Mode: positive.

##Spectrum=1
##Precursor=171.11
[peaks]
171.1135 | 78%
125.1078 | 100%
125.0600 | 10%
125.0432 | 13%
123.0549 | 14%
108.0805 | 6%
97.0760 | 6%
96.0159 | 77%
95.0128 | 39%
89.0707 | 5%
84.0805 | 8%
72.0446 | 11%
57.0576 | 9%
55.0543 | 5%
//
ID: By mass alone: 97.0760 C5H9N2+. RT 7.4 min.

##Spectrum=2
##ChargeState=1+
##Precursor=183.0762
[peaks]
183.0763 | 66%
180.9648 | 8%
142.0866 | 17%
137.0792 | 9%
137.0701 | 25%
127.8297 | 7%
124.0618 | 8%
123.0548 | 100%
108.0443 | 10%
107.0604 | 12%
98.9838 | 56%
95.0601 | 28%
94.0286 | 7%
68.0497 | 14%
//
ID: By mass alone: 108.0443 C6H6NO+, 107.0604 C6H7N2+, 95.0601 C5H7N2+, 94.0286 C5H4NO+, 68.0497 C4H6N+. RT 7.4 min.

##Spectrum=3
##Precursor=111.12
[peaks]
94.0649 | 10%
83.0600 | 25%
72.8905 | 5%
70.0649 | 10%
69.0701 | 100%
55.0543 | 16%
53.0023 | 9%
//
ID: Not annotated. RT 7.4 min.

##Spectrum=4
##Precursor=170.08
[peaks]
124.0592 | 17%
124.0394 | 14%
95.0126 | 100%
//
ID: By mass alone: 124.0394 C6H6NO2+, 95.0126 C5H3O2+. RT 7.4 min.

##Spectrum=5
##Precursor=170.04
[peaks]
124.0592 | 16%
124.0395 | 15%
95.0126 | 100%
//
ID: By mass alone: 95.0126 C5H3O2+. RT 7.4 min.

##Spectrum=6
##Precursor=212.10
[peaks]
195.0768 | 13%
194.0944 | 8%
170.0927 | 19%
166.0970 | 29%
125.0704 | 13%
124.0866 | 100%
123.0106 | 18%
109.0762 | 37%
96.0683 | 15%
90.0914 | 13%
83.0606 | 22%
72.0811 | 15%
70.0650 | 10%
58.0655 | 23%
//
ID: By mass alone: 170.0927 C7H12N3O2+, 90.0914 C4H12NO+, 83.0606 C4H7N2+, 72.0811 C4H10N+, 70.0650 C4H8N+, 58.0655 C3H8N+. RT 7.4 min.

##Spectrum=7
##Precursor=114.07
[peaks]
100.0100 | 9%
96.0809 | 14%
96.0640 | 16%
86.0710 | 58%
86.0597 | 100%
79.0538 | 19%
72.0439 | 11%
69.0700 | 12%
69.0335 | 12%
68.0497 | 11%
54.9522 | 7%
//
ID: Not annotated. RT 7.4 min.

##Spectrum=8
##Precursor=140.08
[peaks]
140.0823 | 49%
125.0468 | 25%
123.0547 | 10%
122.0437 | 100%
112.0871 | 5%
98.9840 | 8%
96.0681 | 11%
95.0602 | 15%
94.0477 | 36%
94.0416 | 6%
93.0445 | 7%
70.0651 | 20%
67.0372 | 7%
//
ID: By mass alone: 95.0602 C5H7N2+, 93.0445 C5H5N2+, 70.0651 C4H8N+. Commonly read as 70.0651 (proline immonium), though other structures fit. RT 7.4 min.

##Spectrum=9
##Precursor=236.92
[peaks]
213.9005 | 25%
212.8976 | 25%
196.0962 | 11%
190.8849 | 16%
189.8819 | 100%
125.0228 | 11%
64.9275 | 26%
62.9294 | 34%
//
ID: Likely inorganic or metal-containing ion. (p = 0.80). RT 7.4 min.

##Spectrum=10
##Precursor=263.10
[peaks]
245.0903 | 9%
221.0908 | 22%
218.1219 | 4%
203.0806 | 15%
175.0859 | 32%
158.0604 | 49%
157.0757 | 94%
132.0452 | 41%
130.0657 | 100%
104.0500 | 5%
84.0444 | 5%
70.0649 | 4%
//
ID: By mass alone: 84.0444 C4H6NO+. RT 7.4 min.

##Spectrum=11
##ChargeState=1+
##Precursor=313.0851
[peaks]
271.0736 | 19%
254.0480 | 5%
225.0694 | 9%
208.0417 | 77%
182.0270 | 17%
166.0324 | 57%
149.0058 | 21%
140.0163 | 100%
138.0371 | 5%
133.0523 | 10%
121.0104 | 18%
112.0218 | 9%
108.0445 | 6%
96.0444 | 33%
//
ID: By mass alone: 108.0445 C6H6NO+, 96.0444 C5H6NO+. RT 7.4 min.

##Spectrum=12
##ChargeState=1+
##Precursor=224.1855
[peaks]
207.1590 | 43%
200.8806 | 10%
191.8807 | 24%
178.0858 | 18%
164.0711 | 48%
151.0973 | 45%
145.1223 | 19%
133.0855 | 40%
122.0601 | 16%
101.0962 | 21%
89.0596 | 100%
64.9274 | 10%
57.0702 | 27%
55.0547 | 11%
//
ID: Not annotated. RT 7.4 min.

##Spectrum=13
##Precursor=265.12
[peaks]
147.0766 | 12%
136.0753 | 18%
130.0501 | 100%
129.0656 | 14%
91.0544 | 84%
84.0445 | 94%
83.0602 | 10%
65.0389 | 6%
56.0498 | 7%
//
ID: By mass alone: 147.0766 C5H11N2O3+, 130.0501 C5H8NO3+, 129.0656 C5H9N2O2+, 91.0544 C7H7+, 84.0445 C4H6NO+, 83.0602 C4H7N2+, 65.0389 C5H5+, 56.0498 C3H6N+. Commonly read as 91.0544 (benzyl or tropylium), 84.0445 (glutamate or glutamine fragment), though other structures fit. RT 7.5 min.

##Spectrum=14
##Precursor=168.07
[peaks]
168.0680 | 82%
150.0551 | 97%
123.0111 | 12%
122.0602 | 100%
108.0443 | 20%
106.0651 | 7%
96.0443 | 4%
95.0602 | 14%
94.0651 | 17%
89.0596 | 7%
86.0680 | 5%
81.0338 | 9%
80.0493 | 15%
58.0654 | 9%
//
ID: By mass alone: 106.0651 C7H8N+, 95.0602 C5H7N2+, 94.0651 C6H8N+, 89.0596 C4H9O2+, 58.0654 C3H8N+. RT 7.5 min.

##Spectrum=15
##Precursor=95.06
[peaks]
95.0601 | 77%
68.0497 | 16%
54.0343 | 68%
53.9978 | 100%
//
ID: By mass alone: 68.0497 C4H6N+, 54.0343 C3H4N+. RT 7.5 min.

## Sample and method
Species: Homo sapiens
Mass spectrometer: Q Exactive
Clinical group: resistant hypertension patients
Material: urine
Extract: chloroform/methanol/water (1:3:1)
Method: pHILIC, Q Exactive, positive mode MS/MS
Smoking: ExSmoker
Dataset: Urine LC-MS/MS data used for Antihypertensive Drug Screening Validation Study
